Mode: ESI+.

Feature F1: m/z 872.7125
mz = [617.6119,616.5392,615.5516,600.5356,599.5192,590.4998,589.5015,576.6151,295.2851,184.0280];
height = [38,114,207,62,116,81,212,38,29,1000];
The ion is C50H99NO8P+. This scan alone may not settle the call. Retention 25.4 min.

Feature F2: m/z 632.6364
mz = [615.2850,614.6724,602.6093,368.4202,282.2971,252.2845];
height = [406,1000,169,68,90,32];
The ion is C42H82NO2+. This scan alone may not settle the call. Some main peaks are unassigned, so the spectrum may be mixed. Retention 25.5 min.

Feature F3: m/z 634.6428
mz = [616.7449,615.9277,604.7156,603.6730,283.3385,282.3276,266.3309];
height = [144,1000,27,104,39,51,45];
Tentative composition C42H82NO2+. The selected precursor is its M+2 isotope peak. Retention 25.5 min.

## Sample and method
Species: Homo sapiens
Mass spectrometer: LTQ Orbitrap Velos
This injection: material: cells; time: 48 h; treatment: viral protein orf9c plasmid; strain: HEK293T
Dataset: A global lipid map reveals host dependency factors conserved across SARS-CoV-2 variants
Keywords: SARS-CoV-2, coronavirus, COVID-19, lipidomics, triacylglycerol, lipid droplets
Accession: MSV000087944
